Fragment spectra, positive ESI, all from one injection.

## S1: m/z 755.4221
85.0286:27[C4H5O2+] 97.0286:9[C5H5O2+] 141.0184:30[C6H5O4+] 145.0497:8[C6H9O4+] 147.1171:10[C11H15+] 159.1172:8[C12H15+] 161.1328:49[C12H17+] 255.2110:30[C19H27+] 273.2214:100[C19H29O+] 417.3370:43[C27H45O3+]
ID: Ion C39H63O14+, likely [M+H]+ of C39H62O14; structure open. Confidence 0.89. tR 10.2 min.

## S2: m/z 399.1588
86.0967:9[C5H12N+] 131.0494:5[C9H7O+] 164.0343:5[C8H6NO3+] 174.0553:19[C10H8NO2+] 192.0658:63[C10H10NO3+] 198.1127:5[C10H16NO3+] 222.0587:6[C11H12NO2S+] 240.0692:100[C11H14NO3S+] 250.0532:7[C12H12NO3S+] 256.0969:21[C15H14NO3+]
ID: Ion C18H27N2O6S+, likely [M+H]+ of C18H26N2O6S; structure open. Confidence 0.72. tR 9.8 min.

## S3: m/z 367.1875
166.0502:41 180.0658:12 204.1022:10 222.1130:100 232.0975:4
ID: Tentative formulas, best first: C18H27N2O6+ (90% of fragment height). tR 10.3 min.

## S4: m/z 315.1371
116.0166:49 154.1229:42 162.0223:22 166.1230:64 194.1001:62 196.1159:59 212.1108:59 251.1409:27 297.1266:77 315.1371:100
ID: Losses from the precursor: H2O to 297.1266. Tentative formulas, best first: C14H23N2O4S+ (95% of fragment height). The first would be C14H22N2O4S as [M+H]+. Assuming C14H23N2O4S+: fragments: 297.1266 C14H21N2O3S+, 212.1108 C11H18NOS+, 196.1159 C11H18NS+, 194.1001 C11H16NS+, 166.1230 C10H16NO+, 162.0223 C5H8NO3S+, 154.1229 C9H16NO+, 116.0166 C4H6NOS+. tR 11.7 min.

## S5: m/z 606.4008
114.0915:6[C6H12NO+] 147.1170:5[C11H15+] 161.1328:10[C12H17+] 255.2109:21[C19H27+] 270.0522:7 273.2213:13[C19H29O+] 315.0496:25 331.0815:100[C17H15O7+] 435.2751:7[C25H39O6+] 527.1554:8
ID: Ion formula probably C34H56NO8+. A better scan would help confirm this. Confidence 0.80. tR 10.2 min.

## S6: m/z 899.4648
71.0495:42[C4H7O+] 85.0286:85[C4H5O2+] 109.0649:21[C7H9O+] 115.0756:15[C6H11O2+] 129.0547:24[C6H9O3+] 147.1170:22[C11H15+] 157.1015:39[C12H13+] 159.1171:19[C12H15+] 253.1953:100[C19H25+] 271.2057:16[C19H27O+]
ID: Ion C45H71O18+, likely [M+H]+ of C45H70O18; structure open. Class: Steroids and steroid derivatives. Confidence 0.76. tR 10.0 min.

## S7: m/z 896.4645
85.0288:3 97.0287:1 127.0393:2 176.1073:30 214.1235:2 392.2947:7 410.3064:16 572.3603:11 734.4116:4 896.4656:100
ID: Losses from the precursor: C6H10O5 to 734.4116, C12H20O10 to 572.3603. Fragments with one fitting formula: 127.0393 C6H7O3+, 85.0288 C4H5O2+. tR 10.0 min.

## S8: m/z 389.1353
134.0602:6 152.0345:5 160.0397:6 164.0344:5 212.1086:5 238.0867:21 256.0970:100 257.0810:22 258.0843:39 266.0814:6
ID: Tentative formulas, best first: C19H21N2O7+ (93% of fragment height). tR 10.2 min.

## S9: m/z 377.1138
107.0493:48[C7H7O+] 121.0650:13[C8H9O+] 229.0606:20[C12H9N2O3+] 230.0450:5[C12H8NO4+] 244.0605:4[C13H10NO4+] 257.0559:100[C13H9N2O4+] 270.0638:7 271.0713:37[C14H11N2O4+] 348.0875:9[C20H14NO5+] 377.1141:65[C21H17N2O5+ (precursor)]
ID: Ion C21H17N2O5+, likely [M+H]+ of C21H16N2O5; structure open. Confidence 0.75. tR 10.8 min.

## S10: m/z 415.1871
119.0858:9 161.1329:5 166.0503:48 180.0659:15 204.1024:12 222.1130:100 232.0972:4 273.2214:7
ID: Tentative formulas, best first: C22H27N2O6+ (94% of fragment height). The first would be C22H26N2O6 as [M+H]+. Assuming C22H27N2O6+: assigned ions: 232.0972 C13H14NO3+, 222.1130 C12H16NO3+, 204.1024 C12H14NO2+, 180.0659 C9H10NO3+, 166.0503 C8H8NO3+, 161.1329 C12H17+, 119.0858 C9H11+. tR 11.4 min.

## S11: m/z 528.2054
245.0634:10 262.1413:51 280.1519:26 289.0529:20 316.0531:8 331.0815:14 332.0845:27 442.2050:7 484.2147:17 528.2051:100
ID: Losses from the precursor: CO2 to 484.2147, C3H2O3 to 442.2050. tR 9.9 min.

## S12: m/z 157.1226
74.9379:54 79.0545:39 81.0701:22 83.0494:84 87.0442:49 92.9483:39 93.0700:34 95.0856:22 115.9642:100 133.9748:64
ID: Ion C9H17O2+, likely [M+H]+ of C9H16O2; structure open. tR 10.9 min.

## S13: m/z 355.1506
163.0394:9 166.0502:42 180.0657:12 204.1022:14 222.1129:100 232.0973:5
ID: Tentative formulas, best first: C16H23N2O7+ (92% of fragment height). The first would be C16H22N2O7 as [M+H]+. Assuming C16H23N2O7+: peaks explained: 232.0973 C13H14NO3+, 222.1129 C12H16NO3+, 204.1022 C12H14NO2+, 180.0657 C9H10NO3+, 166.0502 C8H8NO3+, 163.0394 C9H7O3+. tR 10.0 min.

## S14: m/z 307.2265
81.0701:32[C6H9+] 97.1013:56[C7H13+] 107.0856:45[C8H11+] 125.0962:70[C8H13O+] 130.0653:62 157.0763:92 158.0603:100 175.0869:43 203.1278:33 275.2010:30[C18H27O2+]
ID: Ion formula C19H31O3+; adduct and structure open. Confidence 0.96. tR 10.8 min.

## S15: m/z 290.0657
109.0525:8[C6H7NO+•] 152.0345:11[C7H6NO3+] 153.0424:26[C7H7NO3+•] 216.0661:19[C12H10NO3+] 226.0504:37[C13H8NO3+] 228.0660:8[C13H10NO3+] 244.0608:24[C13H10NO4+] 254.0451:22[C14H8NO4+] 272.0555:15[C14H10NO5+] 290.0659:100[C14H12NO6+ (precursor)]
ID: Tentatively 3-(5-carboxy-2-hydroxyanilino)-4-hydroxybenzoic acid, O=C(O)c1ccc(O)c(Nc2cc(C(=O)O)ccc2O)c1 or a related isomer (C14H11NO6, [M+H]+). Confidence 0.50. tR 10.1 min.
Ranked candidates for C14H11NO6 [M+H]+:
3-(5-carboxy-2-hydroxyanilino)-4-hydroxybenzoic acid, O=C(O)c1ccc(O)c(Nc2cc(C(=O)O)ccc2O)c1, p=0.36
not listed, p=0.64

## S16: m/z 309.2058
81.0702:19[C6H9+] 93.0700:7[C7H9+] 95.0857:7[C7H11+] 109.0650:9[C7H9O+] 111.0442:13[C6H7O2+] 137.0599:100[C8H9O2+] 231.1748:10[C16H23O+] 249.1852:9[C16H25O2+] 277.1800:35[C17H25O3+] 295.1903:20[C17H27O4+]
ID: Ion C18H29O4+, likely [M+H]+ of C18H28O4; structure open. Confidence 0.79. tR 11.7 min.

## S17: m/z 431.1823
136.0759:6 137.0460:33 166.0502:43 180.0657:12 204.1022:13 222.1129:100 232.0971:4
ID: Fragments with one fitting formula: 137.0460 C5H5N4O+, 136.0759 C8H10NO+. tR 10.2 min.

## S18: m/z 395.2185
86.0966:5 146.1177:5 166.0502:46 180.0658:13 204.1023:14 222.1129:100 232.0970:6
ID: Tentative formulas, best first: C20H31N2O6+ (100% of fragment height). The first would be C20H30N2O6 as [M+H]+. Assuming C20H31N2O6+: peaks explained: 232.0970 C13H14NO3+, 222.1129 C12H16NO3+, 204.1023 C12H14NO2+, 180.0658 C9H10NO3+, 166.0502 C8H8NO3+, 146.1177 C7H16NO2+, 86.0966 C5H12N+. tR 10.3 min.

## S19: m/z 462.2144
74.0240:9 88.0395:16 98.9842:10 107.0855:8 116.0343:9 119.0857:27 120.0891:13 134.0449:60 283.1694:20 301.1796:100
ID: Fragments with one fitting formula: 119.0857 C9H11+, 116.0343 C4H6NO3+, 107.0855 C8H11+, 88.0395 C3H6NO2+, 74.0240 C2H4NO2+. tR 11.2 min.

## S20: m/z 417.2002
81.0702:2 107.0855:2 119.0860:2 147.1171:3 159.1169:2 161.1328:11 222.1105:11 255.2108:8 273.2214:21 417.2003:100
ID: Fragments with one fitting formula: 161.1328 C12H17+, 159.1169 C12H15+, 147.1171 C11H15+, 119.0860 C9H11+, 107.0855 C8H11+, 81.0702 C6H9+. Tentative formulas, best first: C20H30N2NaO6+ (100% of fragment height). tR 10.3 min.

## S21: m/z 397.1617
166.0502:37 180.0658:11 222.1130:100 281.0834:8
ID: Unassigned. tR 10.3 min.

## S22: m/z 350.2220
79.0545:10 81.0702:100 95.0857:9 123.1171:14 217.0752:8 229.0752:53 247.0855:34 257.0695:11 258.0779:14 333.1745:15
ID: Fragments with one fitting formula: 123.1171 C9H15+, 95.0857 C7H11+, 81.0702 C6H9+, 79.0545 C6H7+. tR 10.3 min.

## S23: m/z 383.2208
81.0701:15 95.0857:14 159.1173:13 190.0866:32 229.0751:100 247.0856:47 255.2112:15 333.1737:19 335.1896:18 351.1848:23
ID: Ion formula C24H31O4+; adduct and structure open. A better scan would help confirm this. Some main peaks are unassigned, so the spectrum may be mixed. tR 10.7 min.

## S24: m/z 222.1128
91.0544:23[C7H7+] 107.0493:4[C7H7O+] 118.0415:8[C8H6O+•] 119.0493:40[C8H7O+] 135.0442:24[C8H7O2+] 163.0392:12[C9H7O3+] 166.0502:30[C8H8NO3+] 178.1229:31[C11H16NO+] 180.0657:6[C9H10NO3+] 222.1129:100[C12H16NO3+ (precursor)]
ID: Ion C12H16NO3+, likely [M+H]+ of C12H15NO3; structure open. Confidence 0.78. tR 11.1 min.

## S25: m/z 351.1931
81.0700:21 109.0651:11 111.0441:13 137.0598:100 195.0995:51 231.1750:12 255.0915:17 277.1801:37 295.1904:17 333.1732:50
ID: Fragments with one fitting formula: 111.0441 C6H7O2+, 109.0651 C7H9O+, 81.0700 C6H9+. tR 11.0 min.

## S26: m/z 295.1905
79.0546:39[C6H7+] 81.0702:60[C6H9+] 91.0544:32[C7H7+] 93.0701:54[C7H9+] 95.0857:47[C7H11+] 97.1014:32[C7H13+] 107.0857:38[C8H11+] 109.1014:38[C8H13+] 137.0600:55[C8H9O2+] 277.2162:100
ID: Ion formula C17H27O4+; adduct and structure open. Confidence 0.99. tR 11.6 min.

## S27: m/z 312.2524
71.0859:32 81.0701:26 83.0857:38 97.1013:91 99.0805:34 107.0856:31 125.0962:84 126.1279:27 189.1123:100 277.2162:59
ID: Losses from the precursor: H2O + NH3 to 277.2162. Fragments with one fitting formula: 126.1279 C8H16N+, 125.0962 C8H13O+, 107.0856 C8H11+, 99.0805 C6H11O+, 97.1013 C7H13+, 83.0857 C6H11+, 81.0701 C6H9+, 71.0859 C5H11+. tR 11.0 min.

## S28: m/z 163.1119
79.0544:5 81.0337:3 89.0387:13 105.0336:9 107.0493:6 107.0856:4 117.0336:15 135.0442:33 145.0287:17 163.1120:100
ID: Ion formula C11H15O+; adduct and structure open. tR 11.0 min.

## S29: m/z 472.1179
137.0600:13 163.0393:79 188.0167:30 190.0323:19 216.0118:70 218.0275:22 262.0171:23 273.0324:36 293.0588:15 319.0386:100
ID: Tentative formulas, best first: C22H22N3O7S+ (100% of fragment height). tR 10.2 min.

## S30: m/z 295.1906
71.0859:35[C5H11+] 79.0545:38[C6H7+] 81.0701:55[C6H9+] 93.0700:51[C7H9+] 95.0857:37[C7H11+] 99.0806:33[C6H11O+] 107.0857:40[C8H11+] 109.1013:32[C8H13+] 151.1120:39[C10H15O+] 277.2162:100
ID: Ion formula probably C17H27O4+. Confidence 0.73. tR 10.7 min.

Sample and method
Organism: Solanum lycopersicum
Acquired on: Q Exactive
Preparation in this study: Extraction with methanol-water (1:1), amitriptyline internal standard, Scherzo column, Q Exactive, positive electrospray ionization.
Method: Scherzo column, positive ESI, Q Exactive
Extract: methanol-water (1:1)
Material: Locular Tissue
Title: Tomato Endophyte Positive Mode
Keywords: Tomato, Endophyte
